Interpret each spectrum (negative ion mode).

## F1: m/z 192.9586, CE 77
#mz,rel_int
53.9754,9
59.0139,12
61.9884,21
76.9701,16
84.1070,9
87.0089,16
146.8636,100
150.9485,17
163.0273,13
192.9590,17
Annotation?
Likely inorganic or metal-containing ion. The spectrum may be mixed. Retention 263 s.

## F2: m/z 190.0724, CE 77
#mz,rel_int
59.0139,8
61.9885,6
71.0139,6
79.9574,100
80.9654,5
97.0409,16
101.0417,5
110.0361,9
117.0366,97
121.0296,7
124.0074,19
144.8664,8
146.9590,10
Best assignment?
Small ions: 110.0361 C4H4N3O-, 97.0409 C4H5N2O-, 71.0139 C3H3O2-, 59.0139 C2H3O2-. No formula scored well. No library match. The spectrum may be mixed. Retention 150 s.

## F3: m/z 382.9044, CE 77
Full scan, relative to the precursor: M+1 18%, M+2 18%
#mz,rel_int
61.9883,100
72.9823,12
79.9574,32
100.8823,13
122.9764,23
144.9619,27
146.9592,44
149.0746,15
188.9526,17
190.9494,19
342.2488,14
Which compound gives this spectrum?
Likely inorganic or metal-containing ion. Retention 91 s.

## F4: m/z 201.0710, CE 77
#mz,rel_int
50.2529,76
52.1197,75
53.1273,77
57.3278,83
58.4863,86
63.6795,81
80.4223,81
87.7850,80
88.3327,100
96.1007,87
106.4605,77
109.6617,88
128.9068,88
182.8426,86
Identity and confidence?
Ion formula probably C16H9-. Some main peaks are unassigned, so the spectrum may be mixed. Retention 2 s.

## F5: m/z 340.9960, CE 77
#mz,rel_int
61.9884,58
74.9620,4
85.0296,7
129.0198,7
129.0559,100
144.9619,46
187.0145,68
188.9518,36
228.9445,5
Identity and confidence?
Small ions: 129.0559 C6H9O3-, 129.0198 C5H5O4-, 85.0296 C4H5O2-. No formula scored well. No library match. Retention 64 s.

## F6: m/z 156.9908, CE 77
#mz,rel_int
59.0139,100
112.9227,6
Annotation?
Precursor loses H3PO4 to 59.0139. Small ions: 59.0139 C2H3O2-. No formula scored well. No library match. The spectrum may be mixed. Retention 53 s.

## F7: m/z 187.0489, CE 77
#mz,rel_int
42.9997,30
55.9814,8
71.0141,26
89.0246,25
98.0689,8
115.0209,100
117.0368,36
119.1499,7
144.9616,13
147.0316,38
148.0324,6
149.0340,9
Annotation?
Small ions: 71.0141 C3H3O2-. No formula scored well. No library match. The spectrum may be mixed. Retention 299 s.

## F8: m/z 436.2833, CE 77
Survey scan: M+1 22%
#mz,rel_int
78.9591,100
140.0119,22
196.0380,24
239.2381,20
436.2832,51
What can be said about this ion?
Tentatively the lipid LPE O-16:1 (C21H44NO6P, [M-H]-). Retention 230 s.
Peak assignments: m/z 78.9591 O3P-; m/z 140.0119 C2H7NO4P-; m/z 196.0380 C5H11NO5P-; m/z 239.2381 C16H31O-; m/z 436.2832 C21H43NO6P- precursor

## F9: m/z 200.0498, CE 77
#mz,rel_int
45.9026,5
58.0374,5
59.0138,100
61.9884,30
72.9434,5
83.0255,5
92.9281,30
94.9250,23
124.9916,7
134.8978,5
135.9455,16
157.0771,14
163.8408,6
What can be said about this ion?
Small ions: 83.0255 C3H3N2O-, 59.0138 C2H3O2-. No formula scored well. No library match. The spectrum may be mixed. Retention 197 s.

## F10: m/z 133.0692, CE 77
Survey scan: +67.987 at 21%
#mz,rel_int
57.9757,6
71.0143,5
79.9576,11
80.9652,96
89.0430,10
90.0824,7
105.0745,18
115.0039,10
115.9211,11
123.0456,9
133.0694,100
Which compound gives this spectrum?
Precursor loses CO to 105.0745. No formula scored well. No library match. Retention 61 s.

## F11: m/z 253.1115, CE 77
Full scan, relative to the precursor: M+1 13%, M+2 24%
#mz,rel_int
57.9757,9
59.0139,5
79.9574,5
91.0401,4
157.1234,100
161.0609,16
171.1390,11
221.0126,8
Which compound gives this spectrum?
Candidate ion formulas, none certain: C10H21O5S- (score 0.58, explains 62%). Top candidate: [M-H]- of C10H22O5S. If C10H21O5S-: assigned ions: 171.1390 C10H19O2-, 157.1234 C9H17O2-, 91.0401 C3H7O3-, 59.0139 C2H3O2-. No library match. Retention 49 s.

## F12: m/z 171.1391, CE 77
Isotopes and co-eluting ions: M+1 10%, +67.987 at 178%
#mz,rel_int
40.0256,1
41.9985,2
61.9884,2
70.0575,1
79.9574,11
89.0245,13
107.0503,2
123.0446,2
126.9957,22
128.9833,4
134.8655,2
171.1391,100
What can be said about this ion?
Ion formula C10H19O2-; adduct and structure open. Retention 48 s.

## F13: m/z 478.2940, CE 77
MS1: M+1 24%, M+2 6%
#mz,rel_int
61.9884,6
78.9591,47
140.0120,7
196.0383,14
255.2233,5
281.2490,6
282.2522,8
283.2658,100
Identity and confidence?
C23H45NO7P-; most likely C23H46NO7P as [M-H]-. No structure assigned. Retention 240 s.

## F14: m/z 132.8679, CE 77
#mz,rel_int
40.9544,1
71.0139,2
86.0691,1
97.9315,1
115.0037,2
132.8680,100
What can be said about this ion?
No formula scored well. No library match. Retention 215 s.

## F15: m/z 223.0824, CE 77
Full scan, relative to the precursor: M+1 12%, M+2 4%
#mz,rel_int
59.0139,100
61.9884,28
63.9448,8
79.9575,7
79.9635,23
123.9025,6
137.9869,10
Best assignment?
Ion formula probably C8H15O7-. Retention 224 s.
Peak assignments: m/z 59.0139 C2H3O2-

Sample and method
Organism or sample type: Mus musculus
Mass spectrometer: Thermo orbitrap exploris 240
Genotype: MBC knockout
Treatment: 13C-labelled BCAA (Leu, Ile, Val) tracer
Time: 24 h
Material: differentiated brown adipocytes
Sample: Cell
Project: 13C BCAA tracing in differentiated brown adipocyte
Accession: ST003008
